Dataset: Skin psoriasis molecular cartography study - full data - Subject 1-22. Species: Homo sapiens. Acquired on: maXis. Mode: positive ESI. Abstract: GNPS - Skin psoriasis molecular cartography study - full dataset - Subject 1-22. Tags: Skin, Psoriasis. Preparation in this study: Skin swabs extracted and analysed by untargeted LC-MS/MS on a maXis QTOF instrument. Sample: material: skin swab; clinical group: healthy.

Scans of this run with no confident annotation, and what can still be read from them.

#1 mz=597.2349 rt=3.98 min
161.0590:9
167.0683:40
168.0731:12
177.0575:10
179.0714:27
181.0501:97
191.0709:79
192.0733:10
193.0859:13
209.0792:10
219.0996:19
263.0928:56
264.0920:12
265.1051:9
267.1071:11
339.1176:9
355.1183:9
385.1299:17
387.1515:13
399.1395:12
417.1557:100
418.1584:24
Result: Tentative composition C32H37O11+. Estimated probability 0.82.
Peak formulas, by exact mass: 417.1557: C22H25O8+; 385.1299: C21H21O7+; 355.1183: C20H19O6+; 267.1071: C10H19O8+; 265.1051: C14H17O5+; 264.0920: C21H12+•; 263.0928: C14H15O5+; 219.0996: C13H15O3+; 209.0792: C11H13O4+; 193.0859: C11H13O3+; 191.0709: C11H11O3+; 181.0501: C9H9O4+; 179.0714: C10H11O3+; 161.0590: C10H9O2+

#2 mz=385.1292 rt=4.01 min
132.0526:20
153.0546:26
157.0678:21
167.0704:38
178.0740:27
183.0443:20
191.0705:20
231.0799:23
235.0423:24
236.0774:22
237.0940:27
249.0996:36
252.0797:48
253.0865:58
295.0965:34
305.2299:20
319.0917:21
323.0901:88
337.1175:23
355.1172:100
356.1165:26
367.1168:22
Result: Tentative composition C21H21O7+. This scan alone may not settle the call.

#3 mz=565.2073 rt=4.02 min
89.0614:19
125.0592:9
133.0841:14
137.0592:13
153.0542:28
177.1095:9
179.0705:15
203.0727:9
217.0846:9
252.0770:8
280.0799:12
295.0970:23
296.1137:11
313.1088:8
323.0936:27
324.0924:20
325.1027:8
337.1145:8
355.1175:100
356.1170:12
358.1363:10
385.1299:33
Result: Tentative composition C31H33O10+. Estimated probability 0.65.
Ranked candidates for C31H34O11 [M+H-H2O]+: buddlenol A, COc1cc(C(O)C(CO)Oc2c(OC)cc(C3Oc4c(OC)cc(C=CC=O)cc4C3CO)cc2OC)ccc1O, p=0.38; something else, p=0.62
Peak formulas, by exact mass: 385.1299: C21H21O7+; 355.1175: C20H19O6+; 337.1145: C13H21O10+; 323.0936: C19H15O5+; 313.1088: C18H17O5+; 295.0970: C18H15O4+; 217.0846: C13H13O3+; 179.0705: C10H11O3+; 153.0542: C8H9O3+; 137.0592: C8H9O2+; 125.0592: C7H9O2+

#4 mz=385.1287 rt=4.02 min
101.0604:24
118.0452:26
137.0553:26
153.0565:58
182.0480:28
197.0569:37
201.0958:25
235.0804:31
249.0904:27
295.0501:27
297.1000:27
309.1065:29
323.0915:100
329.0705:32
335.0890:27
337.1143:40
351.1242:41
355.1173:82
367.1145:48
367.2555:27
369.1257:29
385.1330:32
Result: Tentative composition C21H21O7+. This scan alone may not settle the call. Much of the strong signal is not assigned to this ion.

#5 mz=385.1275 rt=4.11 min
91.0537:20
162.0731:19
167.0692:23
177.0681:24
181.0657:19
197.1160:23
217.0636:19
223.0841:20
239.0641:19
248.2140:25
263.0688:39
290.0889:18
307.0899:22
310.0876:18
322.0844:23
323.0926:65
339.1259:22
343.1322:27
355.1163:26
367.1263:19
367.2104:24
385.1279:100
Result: Tentative composition C21H21O7+.

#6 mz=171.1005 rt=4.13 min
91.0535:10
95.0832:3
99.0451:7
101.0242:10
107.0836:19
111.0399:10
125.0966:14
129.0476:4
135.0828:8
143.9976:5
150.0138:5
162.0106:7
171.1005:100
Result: Ion formula C9H15O3+; adduct and structure open. This scan alone may not settle the call.

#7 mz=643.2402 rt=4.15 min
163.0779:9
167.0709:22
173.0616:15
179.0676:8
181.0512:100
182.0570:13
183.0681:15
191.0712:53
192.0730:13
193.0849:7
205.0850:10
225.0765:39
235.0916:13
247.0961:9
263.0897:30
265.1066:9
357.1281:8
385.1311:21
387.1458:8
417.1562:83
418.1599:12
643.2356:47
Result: C33H39O13+; most likely C33H38O13 as [M+H]+. No structure assigned. Class: Furanoid lignans. Estimated probability 0.84.
Ranked candidates for C33H38O13 [M+H]+: HDPP-syringaresinol, COc1cc(C(=O)C(CO)Oc2c(OC)cc(C3OCC4C(c5cc(OC)c(O)c(OC)c5)OCC34)cc2OC)cc(OC)c1O (in silico), p=0.19; COc1cc(C2OCC3C(c4cc(OC)c(OC(CO)C(=O)c5ccc(OC)c(O)c5OC)c(OC)c4)OCC23)cc(OC)c1O (in silico), p=0.03; something else, p=0.78
Peak formulas, by exact mass: 643.2356: C33H39O13+ precursor; 417.1562: C22H25O8+; 387.1458: C21H23O7+; 385.1311: C14H25O12+; 265.1066: C14H17O5+; 263.0897: C14H15O5+; 247.0961: C14H15O4+; 225.0765: C11H13O5+; 205.0850: C12H13O3+; 193.0849: C11H13O3+; 191.0712: C11H11O3+; 167.0709: C9H11O3+

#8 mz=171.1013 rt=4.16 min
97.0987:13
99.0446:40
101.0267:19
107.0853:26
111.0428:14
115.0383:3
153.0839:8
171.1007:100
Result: C9H15O3+; most likely C9H14O3 as [M+H]+. No structure assigned. Estimated probability 0.84.
Peak formulas, by exact mass: 171.1007: C9H15O3+ precursor; 115.0383: C5H7O3+ (C4H8 lost); 111.0428: C6H7O2+ (C3H8O lost); 107.0853: C8H11+ (CH2O2 + H2O lost); 99.0446: C5H7O2+ (C4H8O lost)

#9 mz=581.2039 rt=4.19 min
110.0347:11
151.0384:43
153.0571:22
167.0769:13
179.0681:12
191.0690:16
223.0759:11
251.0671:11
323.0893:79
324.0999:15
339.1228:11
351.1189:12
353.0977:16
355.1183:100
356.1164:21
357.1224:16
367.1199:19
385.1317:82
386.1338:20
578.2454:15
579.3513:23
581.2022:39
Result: Tentative composition C29H34NaO11+. This scan alone may not settle the call. Estimated probability 0.70.
Peak formulas, by exact mass: 581.2022: C29H34NaO11+ precursor; 353.0977: C18H18NaO6+; 351.1189: C19H20NaO5+; 339.1228: C20H19O5+; 251.0671: C14H12NaO3+; 223.0759: C15H11O2+; 179.0681: C8H12NaO3+; 151.0384: C8H7O3+

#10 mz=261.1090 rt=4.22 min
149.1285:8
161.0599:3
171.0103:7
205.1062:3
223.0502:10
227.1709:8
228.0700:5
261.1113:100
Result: Tentative composition C13H18NaO4+. This scan alone may not settle the call.

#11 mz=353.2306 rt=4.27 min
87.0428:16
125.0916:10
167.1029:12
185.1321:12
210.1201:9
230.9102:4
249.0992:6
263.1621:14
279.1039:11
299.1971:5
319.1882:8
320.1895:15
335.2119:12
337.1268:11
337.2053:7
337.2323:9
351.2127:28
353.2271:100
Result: Mass differences fit 3 H2O to 299.1971. Small ions: 87.0428 C4H7O2+.

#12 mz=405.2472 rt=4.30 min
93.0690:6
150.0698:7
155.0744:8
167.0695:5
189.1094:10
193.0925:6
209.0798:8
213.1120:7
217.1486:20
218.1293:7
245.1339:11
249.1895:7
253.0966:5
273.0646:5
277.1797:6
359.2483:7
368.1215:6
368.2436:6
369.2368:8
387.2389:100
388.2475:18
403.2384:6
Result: Tentative composition C21H35F2O5+. This scan alone may not settle the call.

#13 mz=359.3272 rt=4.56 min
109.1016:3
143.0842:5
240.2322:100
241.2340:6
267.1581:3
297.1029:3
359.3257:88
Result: Likely CCCCCCCCCCCC(=O)NCCC[N+](C)(C)CC(O)CO or a close isomer (C20H43N2O3, [M]+). Estimated probability 0.71.
Ranked candidates for C20H43N2O3 [M]+: CCCCCCCCCCCC(=O)NCCC[N+](C)(C)CC(O)CO, p=0.71; something else, p=0.29
Peak formulas, by exact mass: 359.3257: C20H43N2O3+ precursor; 240.2322: C15H30NO+; 143.0842: C11H11+

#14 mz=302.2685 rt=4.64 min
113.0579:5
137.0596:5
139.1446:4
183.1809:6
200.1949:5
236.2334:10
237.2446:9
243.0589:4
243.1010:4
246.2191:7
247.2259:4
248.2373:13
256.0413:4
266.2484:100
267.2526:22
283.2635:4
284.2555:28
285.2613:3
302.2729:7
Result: C17H36NO3+; most likely C17H35NO3 as [M+H]+. No structure assigned. This scan alone may not settle the call. Estimated probability 0.74.
Peak formulas, by exact mass: 266.2484: C17H32NO+ (2 H2O lost); 248.2373: C17H30N+ (3 H2O lost); 247.2259: C14H31O3+ (C3H5N lost)

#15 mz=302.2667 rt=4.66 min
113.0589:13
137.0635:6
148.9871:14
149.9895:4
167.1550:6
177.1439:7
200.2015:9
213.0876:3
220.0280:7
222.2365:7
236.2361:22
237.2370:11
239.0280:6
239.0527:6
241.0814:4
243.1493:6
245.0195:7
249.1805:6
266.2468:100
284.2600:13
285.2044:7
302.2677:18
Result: Tentative composition C17H36NO3+. This scan alone may not settle the call. Estimated probability 0.90.
Ranked candidates for C17H35NO3 [M+H]+: 2-(1-hydroxytridecyl)pyrrolidine-3,4-diol, CCCCCCCCCCCCC(O)C1NCC(O)C1O, p=0.08; 2-dodecyl-5-(hydroxymethyl)pyrrolidine-3,4-diol, CCCCCCCCCCCCC1NC(CO)C(O)C1O, p=0.05; something else, p=0.87
Peak formulas, by exact mass: 302.2677: C17H36NO3+ precursor; 284.2600: C17H34NO2+ (H2O lost); 266.2468: C17H32NO+ (2 H2O lost); 236.2361: C16H30N+ (CH6O3 lost); 200.2015: C12H26NO+; 113.0589: C6H9O2+
